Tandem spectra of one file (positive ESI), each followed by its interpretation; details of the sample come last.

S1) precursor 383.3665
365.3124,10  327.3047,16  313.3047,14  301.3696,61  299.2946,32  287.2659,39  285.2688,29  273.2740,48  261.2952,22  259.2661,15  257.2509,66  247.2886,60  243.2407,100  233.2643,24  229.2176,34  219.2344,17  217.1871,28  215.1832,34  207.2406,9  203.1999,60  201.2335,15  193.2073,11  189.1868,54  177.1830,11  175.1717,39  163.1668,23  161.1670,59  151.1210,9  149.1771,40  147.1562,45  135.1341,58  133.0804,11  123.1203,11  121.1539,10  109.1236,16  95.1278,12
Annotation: The ion is C28H47+. A better scan would help confirm this. Much of the strong signal is not assigned to this ion. Retention time: 28.5 min.

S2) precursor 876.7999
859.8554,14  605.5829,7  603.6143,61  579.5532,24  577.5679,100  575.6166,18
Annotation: The ion is C55H106NO6+. A better scan would help confirm this. Retention time: 28.5 min.

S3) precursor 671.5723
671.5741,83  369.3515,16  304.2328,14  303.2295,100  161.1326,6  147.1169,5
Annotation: A weak lead: CE 18:2, C45H76O2, [M+Na]+. Confidence 0.57. Retention time: 28.5 min.
Peak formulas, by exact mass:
  671.5741 C45H76NaO2+ precursor
  369.3515 C27H45+
  303.2295 C18H32NaO2+
  161.1326 C12H17+
  147.1169 C11H15+

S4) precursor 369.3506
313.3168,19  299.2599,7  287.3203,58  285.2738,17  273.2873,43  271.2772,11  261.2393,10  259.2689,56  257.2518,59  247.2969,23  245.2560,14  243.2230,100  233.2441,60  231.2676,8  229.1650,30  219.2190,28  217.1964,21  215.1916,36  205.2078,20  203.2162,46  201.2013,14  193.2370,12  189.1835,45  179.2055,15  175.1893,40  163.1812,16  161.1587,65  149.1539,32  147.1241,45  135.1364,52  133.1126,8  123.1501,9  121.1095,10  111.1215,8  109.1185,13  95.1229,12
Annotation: The ion is C27H45+. A better scan would help confirm this. Much of the strong signal is not assigned to this ion. Retention time: 28.5 min.

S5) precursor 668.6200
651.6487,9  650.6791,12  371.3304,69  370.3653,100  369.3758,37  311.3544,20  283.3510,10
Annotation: Tentative composition C41H82NO5+. A better scan would help confirm this. Retention time: 28.5 min.

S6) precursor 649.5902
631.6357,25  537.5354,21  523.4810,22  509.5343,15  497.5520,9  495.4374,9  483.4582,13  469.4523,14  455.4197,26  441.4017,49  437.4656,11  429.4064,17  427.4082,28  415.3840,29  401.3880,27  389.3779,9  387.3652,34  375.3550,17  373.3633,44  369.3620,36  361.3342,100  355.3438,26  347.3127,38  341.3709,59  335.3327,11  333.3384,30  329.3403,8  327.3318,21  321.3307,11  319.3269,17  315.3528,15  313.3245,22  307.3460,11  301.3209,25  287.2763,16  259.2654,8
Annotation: Tentative composition C45H77O2+. A better scan would help confirm this. Much of the strong signal is not assigned to this ion. Retention time: 28.6 min.

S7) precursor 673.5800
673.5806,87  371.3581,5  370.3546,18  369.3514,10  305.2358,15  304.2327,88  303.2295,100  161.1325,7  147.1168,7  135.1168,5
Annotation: Tentative composition C45H76NaO2+. What was isolated is the M+2 isotope of that ion. Retention time: 28.6 min.

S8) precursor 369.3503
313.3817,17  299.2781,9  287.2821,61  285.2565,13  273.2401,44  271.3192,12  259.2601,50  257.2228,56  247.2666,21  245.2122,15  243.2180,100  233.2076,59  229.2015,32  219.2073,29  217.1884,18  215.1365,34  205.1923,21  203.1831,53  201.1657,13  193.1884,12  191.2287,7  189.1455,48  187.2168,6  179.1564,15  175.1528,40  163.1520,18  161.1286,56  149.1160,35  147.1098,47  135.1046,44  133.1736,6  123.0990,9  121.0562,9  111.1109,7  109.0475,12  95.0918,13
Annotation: Tentative composition C27H45+. A better scan would help confirm this. Much of the strong signal is not assigned to this ion. Retention time: 28.7 min.

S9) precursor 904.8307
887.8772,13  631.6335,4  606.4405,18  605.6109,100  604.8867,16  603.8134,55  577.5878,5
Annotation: Tentative composition C57H110NO6+. Retention time: 28.7 min.

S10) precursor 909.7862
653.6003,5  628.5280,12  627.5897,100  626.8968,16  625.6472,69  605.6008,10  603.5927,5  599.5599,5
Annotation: Ion C57H106NaO6+, likely [M+Na]+ of C57H106O6; structure open. Class: Glycerolipids. A better scan would help confirm this. Confidence 0.89. Retention time: 28.7 min.
Peak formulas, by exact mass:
  627.5897 C39H79O5+
  625.6472 C41H85O3+
  599.5599 C37H75O5+

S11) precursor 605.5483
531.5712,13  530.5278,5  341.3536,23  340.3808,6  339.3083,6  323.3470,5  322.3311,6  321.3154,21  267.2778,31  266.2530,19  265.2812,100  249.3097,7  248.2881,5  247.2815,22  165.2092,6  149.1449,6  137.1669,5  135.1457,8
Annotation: The ion is C39H73O4+. A better scan would help confirm this. Retention time: 28.7 min.

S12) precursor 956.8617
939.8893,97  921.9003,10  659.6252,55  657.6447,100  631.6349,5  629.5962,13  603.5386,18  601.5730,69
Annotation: Tentative composition C61H114NO6+. A better scan would help confirm this. Retention time: 28.8 min.

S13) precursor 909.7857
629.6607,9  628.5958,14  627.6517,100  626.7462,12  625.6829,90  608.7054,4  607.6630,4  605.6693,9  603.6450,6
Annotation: The ion is C57H106NaO6+. A better scan would help confirm this. Retention time: 28.9 min.

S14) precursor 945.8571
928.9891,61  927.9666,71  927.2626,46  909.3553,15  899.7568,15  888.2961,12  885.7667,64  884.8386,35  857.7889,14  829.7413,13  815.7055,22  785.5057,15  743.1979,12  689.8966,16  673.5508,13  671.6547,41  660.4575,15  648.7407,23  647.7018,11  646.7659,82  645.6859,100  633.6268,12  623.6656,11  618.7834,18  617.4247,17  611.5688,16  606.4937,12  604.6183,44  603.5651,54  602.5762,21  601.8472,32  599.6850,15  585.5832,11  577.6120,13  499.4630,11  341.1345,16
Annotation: Tentative composition C59H113N2O6+. Another ion of the same compound would help confirm this. Retention time: 28.9 min.

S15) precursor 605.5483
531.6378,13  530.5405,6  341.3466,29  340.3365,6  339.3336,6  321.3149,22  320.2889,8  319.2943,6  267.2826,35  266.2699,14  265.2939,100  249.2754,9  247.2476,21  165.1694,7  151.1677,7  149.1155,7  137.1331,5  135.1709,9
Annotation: The ion is C39H73O4+. A better scan would help confirm this. Retention time: 28.9 min.

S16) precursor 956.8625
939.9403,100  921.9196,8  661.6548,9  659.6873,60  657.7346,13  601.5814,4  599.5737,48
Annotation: Tentative composition C61H114NO6+. Retention time: 28.9 min.

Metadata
Organism or sample type: Homo sapiens
MS platform: LTQ Velos ETD
Study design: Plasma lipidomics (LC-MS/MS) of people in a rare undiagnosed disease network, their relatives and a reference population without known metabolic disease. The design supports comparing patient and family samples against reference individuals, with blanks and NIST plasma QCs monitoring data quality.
Clinical group: reference population, no known metabolic disease
Method: LC-MS/MS lipidomics positive mode
Material: blood plasma
Data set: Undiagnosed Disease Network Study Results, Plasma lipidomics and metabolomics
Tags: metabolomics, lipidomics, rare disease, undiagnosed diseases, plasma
